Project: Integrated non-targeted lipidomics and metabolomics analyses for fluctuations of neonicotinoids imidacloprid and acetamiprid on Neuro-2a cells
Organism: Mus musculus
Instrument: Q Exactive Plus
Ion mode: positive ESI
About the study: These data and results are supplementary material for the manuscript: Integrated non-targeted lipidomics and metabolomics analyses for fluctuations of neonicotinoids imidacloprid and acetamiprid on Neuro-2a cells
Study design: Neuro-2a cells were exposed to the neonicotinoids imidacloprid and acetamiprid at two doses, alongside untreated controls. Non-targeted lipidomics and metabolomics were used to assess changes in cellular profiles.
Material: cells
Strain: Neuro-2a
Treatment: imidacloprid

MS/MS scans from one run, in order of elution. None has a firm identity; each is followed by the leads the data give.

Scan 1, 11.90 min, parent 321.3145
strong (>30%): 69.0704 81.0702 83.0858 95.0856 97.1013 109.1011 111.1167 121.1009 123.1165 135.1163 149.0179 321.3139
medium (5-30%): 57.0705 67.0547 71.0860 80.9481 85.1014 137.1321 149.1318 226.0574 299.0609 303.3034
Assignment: Ion formula C22H41O+; adduct and structure open. This scan alone may not settle the call. (p = 0.97).
Annotated peaks: m/z 321.3139 C22H41O+ (precursor) | m/z 303.3034 C22H39+ (H2O lost) | m/z 149.1318 C11H17+ | m/z 137.1321 C10H17+ | m/z 135.1163 C10H15+ | m/z 111.1167 C8H15+ | m/z 109.1011 C8H13+ | m/z 97.1013 C7H13+ | m/z 95.0856 C7H11+ | m/z 85.1014 C6H13+ | m/z 83.0858 C6H11+ | m/z 81.0702 C6H9+ | m/z 71.0860 C5H11+ | m/z 69.0704 C5H9+ | m/z 67.0547 C5H7+ | m/z 57.0705 C4H9+

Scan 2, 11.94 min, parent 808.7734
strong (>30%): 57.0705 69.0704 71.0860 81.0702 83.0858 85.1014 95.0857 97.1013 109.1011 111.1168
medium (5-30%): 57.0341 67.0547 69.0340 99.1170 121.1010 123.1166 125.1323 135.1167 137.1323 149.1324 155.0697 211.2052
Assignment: C51H102NO5+; most likely C51H98O5 as [M+NH4]+. No structure assigned. (p = 0.94).
Annotated peaks: m/z 211.2052 C14H27O+ | m/z 155.0697 C8H11O3+ | m/z 149.1324 C11H17+ | m/z 137.1323 C10H17+ | m/z 135.1167 C10H15+ | m/z 125.1323 C9H17+ | m/z 111.1168 C8H15+ | m/z 109.1011 C8H13+ | m/z 99.1170 C7H15+ | m/z 97.1013 C7H13+ | m/z 95.0857 C7H11+ | m/z 85.1014 C6H13+ | m/z 83.0858 C6H11+ | m/z 81.0702 C6H9+ | m/z 71.0860 C5H11+ | m/z 69.0704 C5H9+ | m/z 69.0340 C4H5O+ | m/z 67.0547 C5H7+ | m/z 57.0705 C4H9+ | m/z 57.0341 C3H5O+

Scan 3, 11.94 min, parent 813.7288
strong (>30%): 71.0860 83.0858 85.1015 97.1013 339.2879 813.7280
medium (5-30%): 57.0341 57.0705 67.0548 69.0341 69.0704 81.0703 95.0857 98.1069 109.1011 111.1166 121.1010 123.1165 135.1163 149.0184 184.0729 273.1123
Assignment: Fragments with one fitting formula: 135.1163 C10H15+, 111.1166 C8H15+, 109.1011 C8H13+, 97.1013 C7H13+, 95.0857 C7H11+, 85.1015 C6H13+, 83.0858 C6H11+, 81.0703 C6H9+, 71.0860 C5H11+, 69.0704 C5H9+, 69.0341 C4H5O+, 67.0548 C5H7+, 57.0705 C4H9+, 57.0341 C3H5O+.

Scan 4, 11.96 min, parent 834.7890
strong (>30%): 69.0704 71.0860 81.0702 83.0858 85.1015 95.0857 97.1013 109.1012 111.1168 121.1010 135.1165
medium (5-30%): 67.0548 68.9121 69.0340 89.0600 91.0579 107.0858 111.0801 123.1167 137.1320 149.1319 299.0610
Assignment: C53H104NO5+; most likely C53H100O5 as [M+NH4]+. No structure assigned. This scan alone may not settle the call. (p = 0.91).
Annotated peaks: m/z 149.1319 C11H17+ | m/z 137.1320 C10H17+ | m/z 135.1165 C10H15+ | m/z 111.1168 C8H15+ | m/z 111.0801 C7H11O+ | m/z 109.1012 C8H13+ | m/z 107.0858 C8H11+ | m/z 97.1013 C7H13+ | m/z 95.0857 C7H11+ | m/z 85.1015 C6H13+ | m/z 83.0858 C6H11+ | m/z 81.0702 C6H9+ | m/z 71.0860 C5H11+ | m/z 69.0704 C5H9+ | m/z 69.0340 C4H5O+ | m/z 67.0548 C5H7+

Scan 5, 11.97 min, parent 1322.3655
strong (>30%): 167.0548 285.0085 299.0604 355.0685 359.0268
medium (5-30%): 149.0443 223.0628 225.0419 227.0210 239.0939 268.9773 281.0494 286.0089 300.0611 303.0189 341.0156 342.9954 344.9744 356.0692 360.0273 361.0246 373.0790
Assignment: Reads as siloxane background ion. (p = 0.95)

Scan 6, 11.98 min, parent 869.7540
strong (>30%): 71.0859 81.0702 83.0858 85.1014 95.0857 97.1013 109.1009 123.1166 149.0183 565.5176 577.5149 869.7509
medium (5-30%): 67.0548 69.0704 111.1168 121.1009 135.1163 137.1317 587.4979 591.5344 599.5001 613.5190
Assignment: Best ion formula, uncertain: C54H102NaO6+. (p = 0.74).
Annotated peaks: m/z 869.7509 C54H102NaO6+ (precursor) | m/z 613.5190 C38H70NaO4+ | m/z 599.5001 C37H68NaO4+ | m/z 587.4979 C36H68NaO4+ | m/z 577.5149 C35H70NaO4+ | m/z 137.1317 C10H17+ | m/z 135.1163 C10H15+ | m/z 111.1168 C8H15+ | m/z 109.1009 C8H13+ | m/z 97.1013 C7H13+ | m/z 95.0857 C7H11+ | m/z 85.1014 C6H13+ | m/z 83.0858 C6H11+ | m/z 81.0702 C6H9+ | m/z 71.0859 C5H11+ | m/z 69.0704 C5H9+ | m/z 67.0548 C5H7+

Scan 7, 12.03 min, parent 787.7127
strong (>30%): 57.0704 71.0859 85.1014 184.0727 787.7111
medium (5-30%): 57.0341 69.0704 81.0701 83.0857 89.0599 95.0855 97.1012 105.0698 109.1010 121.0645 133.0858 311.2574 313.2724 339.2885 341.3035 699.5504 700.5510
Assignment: Fragments with one fitting formula: 133.0858 C6H13O3+, 109.1010 C8H13+, 105.0698 C8H9+, 97.1012 C7H13+, 95.0855 C7H11+, 89.0599 C4H9O2+, 85.1014 C6H13+, 83.0857 C6H11+, 81.0701 C6H9+, 71.0859 C5H11+, 69.0704 C5H9+, 57.0704 C4H9+, 57.0341 C3H5O+. Possible markers: 89.0599 (polyethylene glycol unit).

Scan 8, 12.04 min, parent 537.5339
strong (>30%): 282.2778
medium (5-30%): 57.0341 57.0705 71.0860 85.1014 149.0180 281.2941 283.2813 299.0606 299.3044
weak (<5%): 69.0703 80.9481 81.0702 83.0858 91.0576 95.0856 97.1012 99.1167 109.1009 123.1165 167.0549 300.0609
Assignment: Tentatively N-[2-(hexadecanoylamino)ethyl]hexadecanamide, CCCCCCCCCCCCCCCC(=O)NCCNC(=O)CCCCCCCCCCCCCCC or a related isomer (C34H68N2O2, [M+H]+). Class: Fatty Acyls. (p = 0.66).
Possible structures for C34H68N2O2 [M+H]+ (probability): N-[2-(hexadecanoylamino)ethyl]hexadecanamide, CCCCCCCCCCCCCCCC(=O)NCCNC(=O)CCCCCCCCCCCCCCC 66% | 2-hexyl-N-[2-(2-hexyldecanoylamino)ethyl]decanamide, CCCCCCCCC(CCCCCC)C(=O)NCCNC(=O)C(CCCCCC)CCCCCCCC 4% | other 30%
Annotated peaks: m/z 299.3044 C18H39N2O+ | m/z 282.2778 C18H36NO+ | m/z 281.2941 C18H37N2+ | m/z 95.0856 C7H11+ | m/z 85.1014 C6H13+ | m/z 71.0860 C5H11+ | m/z 57.0705 C4H9+ | m/z 57.0341 C3H5O+
